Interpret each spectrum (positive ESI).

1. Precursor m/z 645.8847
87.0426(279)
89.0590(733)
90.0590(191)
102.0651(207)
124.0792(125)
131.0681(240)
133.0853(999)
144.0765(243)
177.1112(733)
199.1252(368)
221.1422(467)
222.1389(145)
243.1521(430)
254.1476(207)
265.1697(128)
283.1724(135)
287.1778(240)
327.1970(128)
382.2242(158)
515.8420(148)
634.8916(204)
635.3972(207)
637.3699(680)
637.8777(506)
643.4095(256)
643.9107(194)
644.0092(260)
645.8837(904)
Fragments with one fitting formula: 102.0651 C3H8N3O+, 89.0590 C4H9O2+. Elutes at 223 s.

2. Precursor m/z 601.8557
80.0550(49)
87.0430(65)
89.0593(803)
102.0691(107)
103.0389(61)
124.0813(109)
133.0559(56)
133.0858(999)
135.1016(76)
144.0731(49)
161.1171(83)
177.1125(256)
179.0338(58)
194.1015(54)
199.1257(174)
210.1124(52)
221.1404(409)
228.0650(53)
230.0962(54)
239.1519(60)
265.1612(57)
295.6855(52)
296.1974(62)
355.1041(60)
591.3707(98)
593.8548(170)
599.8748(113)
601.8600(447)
Fragments with one fitting formula: 135.1016 C6H15O3+, 103.0389 C4H7O3+, 89.0593 C4H9O2+, 87.0430 C4H7O2+. Elutes at 220 s.

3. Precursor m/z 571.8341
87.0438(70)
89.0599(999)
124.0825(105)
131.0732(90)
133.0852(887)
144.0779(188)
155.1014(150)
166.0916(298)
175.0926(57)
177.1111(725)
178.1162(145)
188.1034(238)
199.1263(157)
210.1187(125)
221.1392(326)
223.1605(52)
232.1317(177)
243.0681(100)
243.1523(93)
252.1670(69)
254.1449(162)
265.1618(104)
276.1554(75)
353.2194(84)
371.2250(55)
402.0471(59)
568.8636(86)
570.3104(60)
Fragments with one fitting formula: 89.0599 C4H9O2+, 87.0438 C4H7O2+. Elutes at 216 s.

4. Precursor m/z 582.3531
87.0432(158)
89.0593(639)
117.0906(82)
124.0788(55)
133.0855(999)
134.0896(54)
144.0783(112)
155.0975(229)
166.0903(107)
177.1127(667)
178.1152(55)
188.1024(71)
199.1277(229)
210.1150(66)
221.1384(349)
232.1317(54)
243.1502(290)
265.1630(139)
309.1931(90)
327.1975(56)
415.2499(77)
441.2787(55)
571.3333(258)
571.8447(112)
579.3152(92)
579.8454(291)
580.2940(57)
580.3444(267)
Fragments with one fitting formula: 89.0593 C4H9O2+, 87.0432 C4H7O2+. Elutes at 218 s.

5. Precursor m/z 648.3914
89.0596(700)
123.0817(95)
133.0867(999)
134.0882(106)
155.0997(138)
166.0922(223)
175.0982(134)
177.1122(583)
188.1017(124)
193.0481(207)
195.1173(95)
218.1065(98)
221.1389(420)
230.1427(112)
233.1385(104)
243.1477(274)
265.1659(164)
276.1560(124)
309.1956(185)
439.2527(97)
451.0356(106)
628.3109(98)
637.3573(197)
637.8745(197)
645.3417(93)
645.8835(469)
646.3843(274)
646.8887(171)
Best ion formula, uncertain: C32H58NO12+. This scan alone may not settle the call. Elutes at 223 s.

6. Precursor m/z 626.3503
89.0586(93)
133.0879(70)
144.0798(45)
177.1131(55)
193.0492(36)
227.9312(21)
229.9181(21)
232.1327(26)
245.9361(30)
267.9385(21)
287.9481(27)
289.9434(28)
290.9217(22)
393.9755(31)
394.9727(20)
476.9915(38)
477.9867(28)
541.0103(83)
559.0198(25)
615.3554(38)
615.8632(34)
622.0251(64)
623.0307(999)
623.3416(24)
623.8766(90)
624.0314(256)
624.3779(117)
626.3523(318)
Best ion formula, uncertain: C30H53NNaO11+. Another ion of the same compound would help confirm this. Much of the strong signal is not assigned to this ion. Elutes at 221 s.

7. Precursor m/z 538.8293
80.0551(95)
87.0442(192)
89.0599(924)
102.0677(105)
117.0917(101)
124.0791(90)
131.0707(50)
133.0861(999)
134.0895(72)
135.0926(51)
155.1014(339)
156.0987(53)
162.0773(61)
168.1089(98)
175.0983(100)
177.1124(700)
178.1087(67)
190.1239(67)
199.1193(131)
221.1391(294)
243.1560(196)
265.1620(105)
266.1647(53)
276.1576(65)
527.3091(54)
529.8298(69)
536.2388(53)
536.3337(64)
Fragments with one fitting formula: 133.0861 C6H13O3+, 131.0707 C6H11O3+, 117.0917 C6H13O2+, 89.0599 C4H9O2+, 87.0442 C4H7O2+. Elutes at 214 s.

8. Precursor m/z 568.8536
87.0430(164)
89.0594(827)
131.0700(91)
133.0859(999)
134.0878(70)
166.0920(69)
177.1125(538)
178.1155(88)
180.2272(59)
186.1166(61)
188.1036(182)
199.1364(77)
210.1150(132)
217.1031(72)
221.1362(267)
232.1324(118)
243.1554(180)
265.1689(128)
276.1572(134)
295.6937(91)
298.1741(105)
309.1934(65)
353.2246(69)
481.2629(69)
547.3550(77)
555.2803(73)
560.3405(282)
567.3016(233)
Fragments with one fitting formula: 133.0859 C6H13O3+, 89.0594 C4H9O2+, 87.0430 C4H7O2+. Elutes at 217 s.

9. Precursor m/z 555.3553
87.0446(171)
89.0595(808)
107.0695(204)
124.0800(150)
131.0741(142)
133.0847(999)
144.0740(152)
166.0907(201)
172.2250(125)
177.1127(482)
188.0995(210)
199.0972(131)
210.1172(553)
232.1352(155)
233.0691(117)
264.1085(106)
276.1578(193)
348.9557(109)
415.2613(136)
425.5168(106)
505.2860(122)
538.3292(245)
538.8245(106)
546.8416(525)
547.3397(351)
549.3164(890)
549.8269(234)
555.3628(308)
Best ion formula, uncertain: C30H51O9+. This scan alone may not settle the call. Much of the strong signal is not assigned to this ion. Elutes at 215 s.

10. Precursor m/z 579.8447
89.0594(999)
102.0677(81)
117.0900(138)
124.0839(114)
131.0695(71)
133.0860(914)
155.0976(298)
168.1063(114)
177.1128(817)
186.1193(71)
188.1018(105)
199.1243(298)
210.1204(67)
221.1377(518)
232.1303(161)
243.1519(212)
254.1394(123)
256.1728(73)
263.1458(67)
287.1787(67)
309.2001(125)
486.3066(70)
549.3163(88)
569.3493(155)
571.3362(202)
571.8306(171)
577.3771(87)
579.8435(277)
Fragments with one fitting formula: 133.0860 C6H13O3+, 89.0594 C4H9O2+. Elutes at 218 s.

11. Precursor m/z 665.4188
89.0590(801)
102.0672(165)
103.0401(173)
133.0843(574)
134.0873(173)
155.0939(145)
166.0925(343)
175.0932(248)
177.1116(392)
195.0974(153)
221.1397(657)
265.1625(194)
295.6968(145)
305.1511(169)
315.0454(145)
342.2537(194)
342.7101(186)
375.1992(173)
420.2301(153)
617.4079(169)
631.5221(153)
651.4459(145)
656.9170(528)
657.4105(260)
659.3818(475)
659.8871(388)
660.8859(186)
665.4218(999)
Best ion formula, uncertain: C32H66KO11+. This scan alone may not settle the call. Much of the strong signal is not assigned to this ion. Elutes at 224 s.

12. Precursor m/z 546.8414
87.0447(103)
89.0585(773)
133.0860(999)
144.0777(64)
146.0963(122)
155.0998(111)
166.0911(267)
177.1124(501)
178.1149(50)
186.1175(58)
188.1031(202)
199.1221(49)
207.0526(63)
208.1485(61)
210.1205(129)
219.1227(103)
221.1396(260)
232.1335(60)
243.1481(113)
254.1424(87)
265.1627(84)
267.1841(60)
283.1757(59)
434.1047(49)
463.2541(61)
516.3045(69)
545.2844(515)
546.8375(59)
Fragments with one fitting formula: 146.0963 C10H12N+, 133.0860 C6H13O3+, 89.0585 C4H9O2+, 87.0447 C4H7O2+. Elutes at 214 s.

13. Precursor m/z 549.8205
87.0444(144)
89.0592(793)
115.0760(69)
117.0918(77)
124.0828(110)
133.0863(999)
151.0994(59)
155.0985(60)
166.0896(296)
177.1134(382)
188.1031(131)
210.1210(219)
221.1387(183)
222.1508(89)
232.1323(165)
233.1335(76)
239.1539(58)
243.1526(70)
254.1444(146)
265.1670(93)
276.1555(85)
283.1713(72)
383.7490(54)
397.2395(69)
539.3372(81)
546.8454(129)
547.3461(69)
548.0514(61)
Fragments with one fitting formula: 133.0863 C6H13O3+, 117.0918 C6H13O2+, 115.0760 C6H11O2+, 89.0592 C4H9O2+, 87.0444 C4H7O2+. Elutes at 214 s.

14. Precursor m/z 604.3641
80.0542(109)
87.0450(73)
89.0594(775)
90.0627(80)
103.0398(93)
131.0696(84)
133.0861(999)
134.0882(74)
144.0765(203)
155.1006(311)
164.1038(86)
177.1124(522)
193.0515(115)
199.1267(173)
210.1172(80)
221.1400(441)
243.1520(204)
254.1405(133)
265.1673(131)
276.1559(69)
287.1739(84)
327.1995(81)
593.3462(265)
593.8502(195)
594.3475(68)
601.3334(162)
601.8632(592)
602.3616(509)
Fragments with one fitting formula: 133.0861 C6H13O3+, 89.0594 C4H9O2+. Elutes at 219 s.

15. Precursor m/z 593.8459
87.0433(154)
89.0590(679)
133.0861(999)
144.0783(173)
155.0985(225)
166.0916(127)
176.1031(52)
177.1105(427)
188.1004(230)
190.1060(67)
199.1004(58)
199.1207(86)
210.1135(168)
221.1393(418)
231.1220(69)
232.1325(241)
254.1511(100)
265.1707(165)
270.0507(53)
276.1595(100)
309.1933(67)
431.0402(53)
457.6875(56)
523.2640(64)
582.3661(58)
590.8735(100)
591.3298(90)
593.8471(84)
Fragments with one fitting formula: 133.0861 C6H13O3+, 89.0590 C4H9O2+, 87.0433 C4H7O2+. Elutes at 219 s.

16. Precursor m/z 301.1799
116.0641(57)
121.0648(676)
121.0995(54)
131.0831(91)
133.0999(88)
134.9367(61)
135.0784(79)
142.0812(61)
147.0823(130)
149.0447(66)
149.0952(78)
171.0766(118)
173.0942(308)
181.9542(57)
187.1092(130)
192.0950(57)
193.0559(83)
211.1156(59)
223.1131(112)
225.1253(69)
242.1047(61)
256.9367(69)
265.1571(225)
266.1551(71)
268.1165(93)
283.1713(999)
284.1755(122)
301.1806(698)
Ion formula C19H25O3+; adduct and structure open. This scan alone may not settle the call. Elutes at 222 s.

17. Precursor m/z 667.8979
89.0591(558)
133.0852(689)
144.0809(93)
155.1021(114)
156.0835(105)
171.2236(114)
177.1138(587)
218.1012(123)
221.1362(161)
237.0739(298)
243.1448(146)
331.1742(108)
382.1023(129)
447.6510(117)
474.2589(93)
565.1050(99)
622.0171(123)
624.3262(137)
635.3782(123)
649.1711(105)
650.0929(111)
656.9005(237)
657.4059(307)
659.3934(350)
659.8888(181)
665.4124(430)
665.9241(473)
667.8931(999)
Fragments with one fitting formula: 144.0809 C10H10N+, 89.0591 C4H9O2+. Elutes at 224 s.

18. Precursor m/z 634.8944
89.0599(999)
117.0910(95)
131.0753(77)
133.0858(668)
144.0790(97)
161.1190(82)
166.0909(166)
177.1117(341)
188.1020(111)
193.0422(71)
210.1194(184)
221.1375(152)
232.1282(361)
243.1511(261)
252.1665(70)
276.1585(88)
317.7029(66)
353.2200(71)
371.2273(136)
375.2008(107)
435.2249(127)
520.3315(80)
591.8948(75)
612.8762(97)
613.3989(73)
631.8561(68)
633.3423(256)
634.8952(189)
Fragments with one fitting formula: 117.0910 C6H13O2+, 89.0599 C4H9O2+. Elutes at 221 s.

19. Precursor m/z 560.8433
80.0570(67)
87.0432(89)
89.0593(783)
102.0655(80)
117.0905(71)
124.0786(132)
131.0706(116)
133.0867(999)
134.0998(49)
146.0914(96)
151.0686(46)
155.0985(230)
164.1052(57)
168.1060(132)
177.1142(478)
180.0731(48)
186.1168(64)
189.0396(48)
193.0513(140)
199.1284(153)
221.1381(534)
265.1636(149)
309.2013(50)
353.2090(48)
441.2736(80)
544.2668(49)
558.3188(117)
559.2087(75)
Fragments with one fitting formula: 146.0914 C5H12N3O2+, 133.0867 C6H13O3+, 131.0706 C6H11O3+, 102.0655 C3H8N3O+, 89.0593 C4H9O2+, 87.0432 C4H7O2+. Elutes at 217 s.

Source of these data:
Sample origin: Homo sapiens
Instrument: maXis
Study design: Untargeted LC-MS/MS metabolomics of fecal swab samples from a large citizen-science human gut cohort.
Material: feces
Clinical group: healthy
Extract: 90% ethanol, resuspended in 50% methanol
Data set: AmericanGut3K dataset
Accession: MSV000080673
